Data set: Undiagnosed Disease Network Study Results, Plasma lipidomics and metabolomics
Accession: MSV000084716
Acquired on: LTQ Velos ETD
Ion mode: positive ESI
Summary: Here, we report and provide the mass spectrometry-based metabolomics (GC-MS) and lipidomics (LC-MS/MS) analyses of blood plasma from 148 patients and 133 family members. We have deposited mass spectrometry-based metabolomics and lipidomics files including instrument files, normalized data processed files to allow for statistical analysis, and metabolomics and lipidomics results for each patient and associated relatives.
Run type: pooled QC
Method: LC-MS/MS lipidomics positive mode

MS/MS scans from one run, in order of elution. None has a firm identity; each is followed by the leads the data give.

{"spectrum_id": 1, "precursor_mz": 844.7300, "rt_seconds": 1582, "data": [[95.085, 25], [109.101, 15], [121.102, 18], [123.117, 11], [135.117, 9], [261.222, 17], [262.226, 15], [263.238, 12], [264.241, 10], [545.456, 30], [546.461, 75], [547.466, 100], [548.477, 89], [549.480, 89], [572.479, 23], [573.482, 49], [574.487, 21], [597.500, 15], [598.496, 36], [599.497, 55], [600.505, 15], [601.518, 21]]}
The ion is C53H96NO6+. The selected precursor is its M+2 isotope peak.

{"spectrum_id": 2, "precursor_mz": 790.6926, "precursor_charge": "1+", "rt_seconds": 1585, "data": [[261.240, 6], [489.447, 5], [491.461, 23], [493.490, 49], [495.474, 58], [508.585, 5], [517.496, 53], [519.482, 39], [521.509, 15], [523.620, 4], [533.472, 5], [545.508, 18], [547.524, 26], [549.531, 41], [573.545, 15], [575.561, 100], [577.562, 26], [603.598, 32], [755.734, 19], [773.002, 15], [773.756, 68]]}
Tentative composition C49H92NO6+.

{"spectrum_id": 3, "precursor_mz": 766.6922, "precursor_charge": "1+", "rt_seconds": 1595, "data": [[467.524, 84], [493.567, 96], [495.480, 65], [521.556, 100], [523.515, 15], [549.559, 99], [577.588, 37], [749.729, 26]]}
Tentative composition C47H92NO6+. Confidence 0.64.
Peaks: 495.480 = C32H63O3+ | 549.559 = C37H73O2+

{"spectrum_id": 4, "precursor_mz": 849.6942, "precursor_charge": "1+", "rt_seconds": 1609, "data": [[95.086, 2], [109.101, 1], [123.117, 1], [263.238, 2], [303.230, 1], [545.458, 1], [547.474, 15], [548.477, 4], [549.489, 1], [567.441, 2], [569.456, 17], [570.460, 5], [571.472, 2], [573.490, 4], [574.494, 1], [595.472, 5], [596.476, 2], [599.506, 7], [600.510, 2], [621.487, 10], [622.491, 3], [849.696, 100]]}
Tentative composition C53H94NaO6+.
Peaks: 95.086 = C7H11+ | 109.101 = C8H13+ | 123.117 = C9H15+ | 263.238 = C18H31O+ | 303.230 = C18H32NaO2+ | 545.458 = C35H61O4+ | 547.474 = C35H63O4+ | 599.506 = C39H67O4+ | 621.487 = C39H66NaO4+ | 849.696 = C53H94NaO6+ precursor

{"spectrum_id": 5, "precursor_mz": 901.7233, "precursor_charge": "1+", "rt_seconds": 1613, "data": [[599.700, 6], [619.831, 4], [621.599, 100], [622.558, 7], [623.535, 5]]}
Tentative composition C57H98NaO6+.
Peaks: 623.535 = C40H72NaO3+

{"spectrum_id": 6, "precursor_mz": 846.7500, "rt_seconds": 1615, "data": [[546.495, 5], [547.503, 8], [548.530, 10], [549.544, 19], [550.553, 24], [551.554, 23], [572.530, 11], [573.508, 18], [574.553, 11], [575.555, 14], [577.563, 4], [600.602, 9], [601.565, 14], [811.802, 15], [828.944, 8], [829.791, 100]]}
Tentative composition C53H100NO6+. This scan alone may not settle the call.

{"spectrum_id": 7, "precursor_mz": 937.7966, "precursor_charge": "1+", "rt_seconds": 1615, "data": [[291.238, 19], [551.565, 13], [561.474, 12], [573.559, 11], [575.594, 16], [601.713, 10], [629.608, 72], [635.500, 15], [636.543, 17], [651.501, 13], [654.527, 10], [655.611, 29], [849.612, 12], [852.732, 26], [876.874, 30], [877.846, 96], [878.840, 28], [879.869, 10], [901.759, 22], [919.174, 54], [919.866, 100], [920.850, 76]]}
Tentative composition C59H105N2O6+. This ion alone may not settle the call.

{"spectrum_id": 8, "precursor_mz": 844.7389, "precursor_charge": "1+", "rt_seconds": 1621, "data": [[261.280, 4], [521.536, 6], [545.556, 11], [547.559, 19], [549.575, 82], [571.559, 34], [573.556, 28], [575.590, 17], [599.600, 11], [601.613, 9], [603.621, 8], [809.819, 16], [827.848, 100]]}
Tentative composition C53H98NO6+. This scan alone may not settle the call. Much of the strong signal is not assigned to this ion.

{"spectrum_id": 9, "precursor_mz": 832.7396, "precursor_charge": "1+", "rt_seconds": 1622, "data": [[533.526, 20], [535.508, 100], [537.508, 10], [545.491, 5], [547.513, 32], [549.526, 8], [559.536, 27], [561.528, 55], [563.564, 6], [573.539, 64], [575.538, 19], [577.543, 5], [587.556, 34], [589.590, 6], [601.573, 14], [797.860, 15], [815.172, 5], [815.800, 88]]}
Tentative composition C52H98NO6+.

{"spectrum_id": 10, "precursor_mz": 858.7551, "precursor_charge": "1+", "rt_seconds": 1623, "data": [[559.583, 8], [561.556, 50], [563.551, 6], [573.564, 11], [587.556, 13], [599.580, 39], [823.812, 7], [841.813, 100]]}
Tentative composition C54H100NO6+.

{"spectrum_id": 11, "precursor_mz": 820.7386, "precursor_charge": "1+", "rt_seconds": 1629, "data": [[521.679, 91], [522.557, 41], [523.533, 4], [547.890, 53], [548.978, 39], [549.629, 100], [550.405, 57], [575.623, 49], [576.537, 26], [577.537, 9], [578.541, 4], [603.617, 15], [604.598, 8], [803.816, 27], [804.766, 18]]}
Tentative composition C51H98NO6+. This scan alone may not settle the call.

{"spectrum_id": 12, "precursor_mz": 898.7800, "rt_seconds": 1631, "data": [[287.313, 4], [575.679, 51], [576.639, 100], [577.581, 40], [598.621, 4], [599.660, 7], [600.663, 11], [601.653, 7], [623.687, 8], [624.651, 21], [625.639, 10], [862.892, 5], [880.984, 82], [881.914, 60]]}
The ion is C57H104NO6+. This scan alone may not settle the call.

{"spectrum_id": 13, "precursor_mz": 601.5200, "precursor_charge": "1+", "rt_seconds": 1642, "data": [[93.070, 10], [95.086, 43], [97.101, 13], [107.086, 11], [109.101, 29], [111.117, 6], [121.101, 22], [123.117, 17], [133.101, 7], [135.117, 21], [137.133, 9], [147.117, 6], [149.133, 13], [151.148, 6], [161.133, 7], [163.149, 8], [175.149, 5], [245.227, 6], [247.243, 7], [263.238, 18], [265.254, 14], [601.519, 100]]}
Likely formula C39H70O5 ([M+H-H2O]+, ion C39H69O4+). Confidence 0.85.
Peaks: 93.070 = C7H9+ | 95.086 = C7H11+ | 97.101 = C7H13+ | 107.086 = C8H11+ | 109.101 = C8H13+ | 111.117 = C8H15+ | 121.101 = C9H13+ | 123.117 = C9H15+ | 133.101 = C10H13+ | 135.117 = C10H15+ | 137.133 = C10H17+ | 147.117 = C11H15+ | 149.133 = C11H17+ | 151.148 = C11H19+ | 161.133 = C12H17+ | 163.149 = C12H19+ | 175.149 = C13H19+ | 245.227 = C18H29+ | 247.243 = C18H31+ | 263.238 = C18H31O+ | 265.254 = C18H33O+ | 601.519 = C39H69O4+ precursor

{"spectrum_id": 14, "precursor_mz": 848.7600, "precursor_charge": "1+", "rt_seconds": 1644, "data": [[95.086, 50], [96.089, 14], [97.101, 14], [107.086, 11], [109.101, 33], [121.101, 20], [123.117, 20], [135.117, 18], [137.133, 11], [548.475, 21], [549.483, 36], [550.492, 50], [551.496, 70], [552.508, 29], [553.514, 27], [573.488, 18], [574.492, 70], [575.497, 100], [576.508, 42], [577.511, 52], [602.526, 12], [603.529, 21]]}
The ion is C53H100NO6+. The selected precursor is its M+2 isotope peak.

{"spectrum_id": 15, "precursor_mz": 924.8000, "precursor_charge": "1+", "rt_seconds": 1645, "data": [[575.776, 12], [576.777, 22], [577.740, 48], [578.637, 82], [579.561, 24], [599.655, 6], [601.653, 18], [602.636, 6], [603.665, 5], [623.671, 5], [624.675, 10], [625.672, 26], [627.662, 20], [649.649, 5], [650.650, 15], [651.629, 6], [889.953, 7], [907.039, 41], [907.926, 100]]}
Tentative composition C59H106NO6+.

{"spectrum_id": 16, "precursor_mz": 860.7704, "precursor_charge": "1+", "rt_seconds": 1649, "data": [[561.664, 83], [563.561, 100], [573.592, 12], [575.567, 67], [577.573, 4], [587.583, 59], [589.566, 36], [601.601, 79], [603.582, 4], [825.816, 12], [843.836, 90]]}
Tentative composition C54H102NO6+.

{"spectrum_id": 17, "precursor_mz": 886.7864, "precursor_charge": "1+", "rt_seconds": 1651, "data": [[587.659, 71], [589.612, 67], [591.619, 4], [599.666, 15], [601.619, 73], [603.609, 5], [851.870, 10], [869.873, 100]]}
Tentative composition C56H104NO6+.

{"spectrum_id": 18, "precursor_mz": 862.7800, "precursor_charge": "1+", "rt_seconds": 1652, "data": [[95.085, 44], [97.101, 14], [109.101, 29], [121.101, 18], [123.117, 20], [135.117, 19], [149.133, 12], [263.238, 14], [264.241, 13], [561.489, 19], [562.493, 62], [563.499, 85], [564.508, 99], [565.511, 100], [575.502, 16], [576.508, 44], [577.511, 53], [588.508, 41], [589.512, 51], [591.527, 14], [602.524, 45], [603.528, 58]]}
Tentative composition C54H102NO6+. The selected precursor is its M+2 isotope peak.

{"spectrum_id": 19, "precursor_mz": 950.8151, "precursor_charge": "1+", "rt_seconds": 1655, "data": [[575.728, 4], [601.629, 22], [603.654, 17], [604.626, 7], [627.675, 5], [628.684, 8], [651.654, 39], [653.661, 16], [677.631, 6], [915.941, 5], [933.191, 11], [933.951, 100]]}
Tentative composition C61H108NO6+. This scan alone may not settle the call. Much of the strong signal is not assigned to this ion.

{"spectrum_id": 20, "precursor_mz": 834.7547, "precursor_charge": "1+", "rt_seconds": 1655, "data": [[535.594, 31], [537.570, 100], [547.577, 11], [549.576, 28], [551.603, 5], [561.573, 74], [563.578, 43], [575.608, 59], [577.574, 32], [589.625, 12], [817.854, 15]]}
Tentative composition C52H100NO6+. This scan alone may not settle the call.

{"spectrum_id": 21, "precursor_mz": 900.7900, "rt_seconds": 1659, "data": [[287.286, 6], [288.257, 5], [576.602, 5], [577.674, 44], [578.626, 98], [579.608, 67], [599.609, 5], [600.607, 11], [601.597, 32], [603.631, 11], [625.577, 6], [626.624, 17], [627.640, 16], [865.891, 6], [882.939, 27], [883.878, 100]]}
Tentative composition C57H104NO6+. The selected precursor is its M+2 isotope peak.

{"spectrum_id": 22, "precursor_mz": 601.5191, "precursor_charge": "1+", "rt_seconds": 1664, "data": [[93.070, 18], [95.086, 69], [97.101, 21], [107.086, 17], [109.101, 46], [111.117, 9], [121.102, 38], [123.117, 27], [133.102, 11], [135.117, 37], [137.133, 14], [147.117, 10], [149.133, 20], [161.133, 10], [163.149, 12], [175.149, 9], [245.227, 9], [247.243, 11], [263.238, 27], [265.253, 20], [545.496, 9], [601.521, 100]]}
Likely formula C39H70O5 ([M+H-H2O]+, ion C39H69O4+). Confidence 0.85.
Peaks: 93.070 = C7H9+ | 95.086 = C7H11+ | 97.101 = C7H13+ | 107.086 = C8H11+ | 109.101 = C8H13+ | 111.117 = C8H15+ | 121.102 = C9H13+ | 123.117 = C9H15+ | 133.102 = C10H13+ | 135.117 = C10H15+ | 137.133 = C10H17+ | 147.117 = C11H15+ | 149.133 = C11H17+ | 161.133 = C12H17+ | 163.149 = C12H19+ | 175.149 = C13H19+ | 245.227 = C18H29+ | 247.243 = C18H31+ | 263.238 = C18H31O+ | 265.253 = C18H33O+ | 545.496 = C36H65O3+ (C3H4O lost) | 601.521 = C39H69O4+ precursor
